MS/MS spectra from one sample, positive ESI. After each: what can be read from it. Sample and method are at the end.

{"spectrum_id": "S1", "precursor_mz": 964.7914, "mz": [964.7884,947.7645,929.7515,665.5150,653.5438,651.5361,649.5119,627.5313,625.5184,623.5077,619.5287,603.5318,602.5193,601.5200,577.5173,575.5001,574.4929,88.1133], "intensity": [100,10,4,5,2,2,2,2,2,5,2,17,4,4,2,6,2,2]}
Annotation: Mass differences fit NH3 to 947.7645. Small ions: 88.1133 C5H14N+. Retention time: 579 s.

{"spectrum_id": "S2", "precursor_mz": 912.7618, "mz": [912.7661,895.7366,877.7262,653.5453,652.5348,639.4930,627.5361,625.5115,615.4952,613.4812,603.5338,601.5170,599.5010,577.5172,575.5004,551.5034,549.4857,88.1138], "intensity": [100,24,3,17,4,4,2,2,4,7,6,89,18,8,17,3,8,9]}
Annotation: Best ion formula, uncertain: C57H102NO7+. Retention time: 581 s.
Peak formulas, by exact mass: 912.7661 = C57H102NO7+ precursor; 895.7366 = C57H99O7+ loss of NH3; 613.4812 = C39H65O5+; 603.5338 = C39H71O4+; 601.5170 = C39H69O4+; 599.5010 = C39H67O4+; 577.5172 = C37H69O4+; 549.4857 = C35H65O4+

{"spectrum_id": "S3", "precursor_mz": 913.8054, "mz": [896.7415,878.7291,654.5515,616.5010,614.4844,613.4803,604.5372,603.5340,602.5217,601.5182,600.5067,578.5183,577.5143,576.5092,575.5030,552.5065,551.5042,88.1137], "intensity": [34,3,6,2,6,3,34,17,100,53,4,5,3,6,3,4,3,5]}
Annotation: Best ion formula, uncertain: C58H106NO6+. The selected precursor is its M+1 isotope peak. Retention time: 586 s.

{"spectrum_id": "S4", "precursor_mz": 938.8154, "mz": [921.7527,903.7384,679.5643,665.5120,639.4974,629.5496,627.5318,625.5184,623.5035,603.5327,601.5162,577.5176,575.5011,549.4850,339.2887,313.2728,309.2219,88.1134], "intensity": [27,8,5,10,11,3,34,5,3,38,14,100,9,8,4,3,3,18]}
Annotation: Best ion formula, uncertain: C60H108NO6+. This spectrum alone may not be enough to confirm it. Estimated probability 0.51. Retention time: 589 s.
Peak formulas, by exact mass: 679.5643 = C45H75O4+; 639.4974 = C41H67O5+; 627.5318 = C41H71O4+; 625.5184 = C41H69O4+; 603.5327 = C39H71O4+; 577.5176 = C37H69O4+; 575.5011 = C37H67O4+

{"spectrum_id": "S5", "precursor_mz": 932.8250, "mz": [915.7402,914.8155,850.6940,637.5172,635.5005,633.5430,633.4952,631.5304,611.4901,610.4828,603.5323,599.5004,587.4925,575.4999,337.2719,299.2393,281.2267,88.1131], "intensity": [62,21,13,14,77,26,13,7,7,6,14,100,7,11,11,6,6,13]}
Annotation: Best ion formula, uncertain: C58H110NO7+. Another ion of the same compound would help confirm this. Retention time: 591 s.

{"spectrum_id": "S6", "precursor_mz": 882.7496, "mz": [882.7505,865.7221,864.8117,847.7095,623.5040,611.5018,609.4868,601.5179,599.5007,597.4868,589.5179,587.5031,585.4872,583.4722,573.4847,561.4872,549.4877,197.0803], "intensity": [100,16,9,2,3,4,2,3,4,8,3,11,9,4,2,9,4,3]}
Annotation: Ion formula C56H100NO6+; adduct and structure open. Class: Glycerolipids. Estimated probability 0.99. Retention time: 595 s.
Peak formulas, by exact mass: 882.7505 = C56H100NO6+ precursor; 623.5040 = C41H67O4+; 611.5018 = C40H67O4+; 609.4868 = C40H65O4+; 601.5179 = C39H69O4+; 599.5007 = C39H67O4+; 597.4868 = C39H65O4+; 589.5179 = C38H69O4+; 587.5031 = C38H67O4+; 585.4872 = C38H65O4+; 583.4722 = C38H63O4+; 561.4872 = C36H65O4+; 549.4877 = C35H65O4+; 197.0803 = C10H13O4+

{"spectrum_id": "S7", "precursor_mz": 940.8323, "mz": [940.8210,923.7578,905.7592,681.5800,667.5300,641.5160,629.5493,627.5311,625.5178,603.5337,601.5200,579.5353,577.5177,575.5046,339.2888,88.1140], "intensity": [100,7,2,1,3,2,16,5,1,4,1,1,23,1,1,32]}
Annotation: Best ion formula, uncertain: C60H110NO6+. Retention time: 598 s.

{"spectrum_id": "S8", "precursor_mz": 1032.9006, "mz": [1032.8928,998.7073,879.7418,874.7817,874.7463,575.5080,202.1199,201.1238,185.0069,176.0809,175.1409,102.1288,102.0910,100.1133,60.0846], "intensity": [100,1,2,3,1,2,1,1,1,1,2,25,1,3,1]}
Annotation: Small ions: 102.1288 C6H16N+, 100.1133 C6H14N+. Retention time: 617 s.

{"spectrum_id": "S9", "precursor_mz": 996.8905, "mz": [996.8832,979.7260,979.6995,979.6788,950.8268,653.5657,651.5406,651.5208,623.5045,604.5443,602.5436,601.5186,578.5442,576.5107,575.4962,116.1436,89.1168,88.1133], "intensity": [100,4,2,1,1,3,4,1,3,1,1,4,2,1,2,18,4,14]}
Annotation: Small ions: 116.1436 C7H18N+, 88.1133 C5H14N+. Retention time: 620 s.

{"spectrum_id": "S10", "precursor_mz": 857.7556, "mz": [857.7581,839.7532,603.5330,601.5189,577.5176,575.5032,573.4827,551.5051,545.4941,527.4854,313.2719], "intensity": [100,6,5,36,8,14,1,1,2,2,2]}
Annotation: Best ion formula, uncertain: C55H101O6+. Retention time: 623 s.
Peak formulas, by exact mass: 857.7581 = C55H101O6+ precursor; 839.7532 = C55H99O5+ loss of H2O; 603.5330 = C39H71O4+; 601.5189 = C39H69O4+; 577.5176 = C37H69O4+; 575.5032 = C37H67O4+; 545.4941 = C36H65O3+; 527.4854 = C36H63O2+

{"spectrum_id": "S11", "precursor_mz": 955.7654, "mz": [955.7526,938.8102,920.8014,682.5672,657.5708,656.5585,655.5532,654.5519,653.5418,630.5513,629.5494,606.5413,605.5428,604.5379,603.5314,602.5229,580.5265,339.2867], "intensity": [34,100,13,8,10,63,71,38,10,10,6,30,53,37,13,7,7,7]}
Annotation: Ion formula C61H104NaO6+; adduct and structure open. Another ion of the same compound would help confirm this. Retention time: 629 s.

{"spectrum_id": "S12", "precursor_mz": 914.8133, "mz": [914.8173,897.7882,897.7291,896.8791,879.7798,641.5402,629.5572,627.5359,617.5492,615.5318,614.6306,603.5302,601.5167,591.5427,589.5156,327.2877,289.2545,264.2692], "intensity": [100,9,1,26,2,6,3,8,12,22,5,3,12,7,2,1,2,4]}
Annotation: Ion formula C58H108NO6+; adduct and structure open. Class: Glycerolipids. Estimated probability 0.99. Retention time: 631 s.
Peak formulas, by exact mass: 914.8173 = C58H108NO6+ precursor; 897.7882 = C58H105O6+ loss of NH3; 879.7798 = C58H103O5+ loss of H2O + NH3; 641.5402 = C41H71NO4+•; 627.5359 = C41H71O4+; 617.5492 = C40H73O4+; 615.5318 = C40H71O4+; 601.5167 = C39H69O4+; 289.2545 = C20H33O+; 264.2692 = C18H34N+

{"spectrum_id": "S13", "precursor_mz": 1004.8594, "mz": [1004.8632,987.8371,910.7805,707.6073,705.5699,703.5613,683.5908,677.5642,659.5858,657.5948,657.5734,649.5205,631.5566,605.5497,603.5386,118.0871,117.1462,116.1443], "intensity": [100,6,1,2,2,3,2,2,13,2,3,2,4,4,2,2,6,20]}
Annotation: Mass differences fit NH3 to 987.8371. Small ions: 118.0871 C5H12NO2+, 116.1443 C7H18N+. Retention time: 645 s.

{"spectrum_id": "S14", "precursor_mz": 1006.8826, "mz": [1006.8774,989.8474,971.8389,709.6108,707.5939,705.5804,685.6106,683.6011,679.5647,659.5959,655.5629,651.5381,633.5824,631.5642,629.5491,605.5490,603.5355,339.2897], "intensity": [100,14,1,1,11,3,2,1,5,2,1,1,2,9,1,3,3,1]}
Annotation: Ion formula C65H116NO6+; adduct and structure open. Class: Glycerolipids. Estimated probability 0.93. Retention time: 647 s.
Peak formulas, by exact mass: 1006.8774 = C65H116NO6+ precursor; 971.8389 = C65H111O5+ loss of H2O + NH3; 709.6108 = C47H81O4+; 705.5804 = C47H77O4+; 685.6106 = C45H81O4+; 683.6011 = C45H79O4+; 679.5647 = C45H75O4+; 659.5959 = C43H79O4+; 651.5381 = C43H71O4+; 633.5824 = C41H77O4+; 631.5642 = C41H75O4+; 629.5491 = C41H73O4+; 605.5490 = C39H73O4+; 603.5355 = C39H71O4+; 339.2897 = C21H39O3+

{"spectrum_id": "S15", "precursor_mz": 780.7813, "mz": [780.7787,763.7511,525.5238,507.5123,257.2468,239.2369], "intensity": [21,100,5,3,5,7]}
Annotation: C50H102NO4+; most likely C50H98O4 as [M+NH4]+. No structure assigned. Class: Fatty Acyls. Estimated probability 0.92. Retention time: 651 s.
Peak formulas, by exact mass: 780.7787 = C50H102NO4+ precursor; 763.7511 = C50H99O4+ loss of NH3; 525.5238 = C34H69O3+; 257.2468 = C16H33O2+; 239.2369 = C16H31O+
Chance of each structure for C50H98O4 [M+NH4]+: 18-hexadecanoyloxyoctadecyl hexadecanoate, CCCCCCCCCCCCCCCC(=O)OCCCCCCCCCCCCCCCCCCOC(=O)CCCCCCCCCCCCCCC: 19%; CCCCCCCCCCCCCCCC(=O)OCCCCCCCCCCCCCCCCCCCCCCCCCCCCCCCCCC(=O)O (in silico): 5%; CCCCCCCCCCCCCCCCOC(=O)CCCCCCCCCCC(CCCCCC)OC(=O)CCCCCCCCCCCCCCC (in silico): 3%; none of these: 73%

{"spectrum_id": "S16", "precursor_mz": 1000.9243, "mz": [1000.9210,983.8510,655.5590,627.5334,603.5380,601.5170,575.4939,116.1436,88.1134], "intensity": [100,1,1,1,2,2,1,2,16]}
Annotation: Small ions: 116.1436 C7H18N+, 88.1134 C5H14N+. Retention time: 652 s.

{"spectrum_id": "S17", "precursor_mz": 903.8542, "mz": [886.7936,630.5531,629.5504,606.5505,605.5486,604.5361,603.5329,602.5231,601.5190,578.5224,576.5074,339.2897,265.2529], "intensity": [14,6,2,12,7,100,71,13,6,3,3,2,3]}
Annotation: Best ion formula, uncertain: C57H111N2O5+. Another ion of the same compound would help confirm this. Retention time: 654 s.

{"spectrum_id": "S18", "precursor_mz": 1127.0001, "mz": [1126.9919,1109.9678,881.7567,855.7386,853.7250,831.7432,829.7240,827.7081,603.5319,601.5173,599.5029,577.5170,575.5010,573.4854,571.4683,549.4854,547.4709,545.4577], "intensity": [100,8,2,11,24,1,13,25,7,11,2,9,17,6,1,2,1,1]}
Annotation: Best ion formula, uncertain: C71H132NO8+. Retention time: 655 s.

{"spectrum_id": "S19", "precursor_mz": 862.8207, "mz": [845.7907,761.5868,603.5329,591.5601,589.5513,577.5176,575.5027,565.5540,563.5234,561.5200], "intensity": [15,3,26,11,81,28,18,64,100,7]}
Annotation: Ion formula C55H108NO5+; adduct and structure open. Retention time: 656 s.

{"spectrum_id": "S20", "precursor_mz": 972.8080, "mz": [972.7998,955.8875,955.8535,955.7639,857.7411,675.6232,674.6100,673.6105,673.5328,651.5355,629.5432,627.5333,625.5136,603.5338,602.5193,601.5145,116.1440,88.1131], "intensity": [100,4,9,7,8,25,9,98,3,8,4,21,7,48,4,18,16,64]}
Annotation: Small ions: 116.1440 C7H18N+, 88.1131 C5H14N+. Retention time: 658 s.

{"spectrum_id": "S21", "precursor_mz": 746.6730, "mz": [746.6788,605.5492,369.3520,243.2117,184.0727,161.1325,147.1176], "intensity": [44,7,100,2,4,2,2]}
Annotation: Likely the lipid CE 24:4 (C51H84O2, [M+NH4]+). Estimated probability 0.74. Retention time: 663 s.
Peak formulas, by exact mass: 746.6788 = C51H88NO2+ precursor; 369.3520 = C27H45+

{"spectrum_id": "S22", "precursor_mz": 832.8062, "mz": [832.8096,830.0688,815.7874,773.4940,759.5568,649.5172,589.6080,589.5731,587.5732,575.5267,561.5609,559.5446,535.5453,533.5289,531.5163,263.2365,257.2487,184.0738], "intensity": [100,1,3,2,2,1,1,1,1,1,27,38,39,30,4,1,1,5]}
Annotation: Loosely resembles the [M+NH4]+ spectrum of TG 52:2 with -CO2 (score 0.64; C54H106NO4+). Retention time: 666 s.

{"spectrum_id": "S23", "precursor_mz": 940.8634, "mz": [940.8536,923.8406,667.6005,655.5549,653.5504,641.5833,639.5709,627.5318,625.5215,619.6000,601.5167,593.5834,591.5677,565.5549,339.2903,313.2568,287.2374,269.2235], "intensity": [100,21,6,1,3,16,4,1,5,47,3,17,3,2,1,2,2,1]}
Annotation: Mass differences fit NH3 to 923.8406. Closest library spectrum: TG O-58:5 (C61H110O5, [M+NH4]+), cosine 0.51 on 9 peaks; too weak to name it. Retention time: 667 s.

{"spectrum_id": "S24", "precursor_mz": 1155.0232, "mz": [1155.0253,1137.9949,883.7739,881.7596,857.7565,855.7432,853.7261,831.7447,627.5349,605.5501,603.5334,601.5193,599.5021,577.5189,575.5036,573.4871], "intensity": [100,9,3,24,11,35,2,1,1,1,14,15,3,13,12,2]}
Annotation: [M+NH4]+ of C73H132O8; a weak lead is CCCCCC=CCC=CCCCCCCCC(=O)OCC(COC(=O)CCCCCCCC=CCC=CCCCCC)OC(=O)CCCCCC(CCCCCCCCCCC)OC(=O)CCCCCCCCCCCCCCC or something close to it. Class: Glycerolipids. Estimated probability 0.53. Retention time: 668 s.
Peak formulas, by exact mass: 1155.0253 = C73H136NO8+ precursor; 1137.9949 = C73H133O8+ loss of NH3; 883.7739 = C57H103O6+; 881.7596 = C57H101O6+; 857.7565 = C55H101O6+; 855.7432 = C55H99O6+; 853.7261 = C55H97O6+
Chance of each structure for C73H132O8 [M+NH4]+: CCCCCC=CCC=CCCCCCCCC(=O)OCC(COC(=O)CCCCCCCC=CCC=CCCCCC)OC(=O)CCCCCCCC(CCCCCCCCC)OC(=O)CCCCCCCCCCCCCCC: 22%; CCCCCC=CCC=CCCCCCCCC(=O)OCC(COC(=O)CCCCCCCC=CCC=CCCCCC)OC(=O)CCCCCC(CCCCCCCCCCC)OC(=O)CCCCCCCCCCCCCCC: 18%; CCCCCC=CCC=CCCCCCCCC(=O)OCC(COC(=O)CCCCCCCC=CCC=CCCCCC)OC(=O)CCCC(CCCCCCCCCCCCC)OC(=O)CCCCCCCCCCCCCCC: 13%; none of these: 47%

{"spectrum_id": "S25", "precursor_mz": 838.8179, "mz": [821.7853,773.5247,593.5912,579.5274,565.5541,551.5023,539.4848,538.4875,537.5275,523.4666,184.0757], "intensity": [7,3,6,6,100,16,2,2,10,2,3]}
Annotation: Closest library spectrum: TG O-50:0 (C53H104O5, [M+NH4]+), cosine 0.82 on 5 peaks; too weak to name it. Retention time: 669 s.

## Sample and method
Sample: run type: pooled QC; method: positive mode
Project: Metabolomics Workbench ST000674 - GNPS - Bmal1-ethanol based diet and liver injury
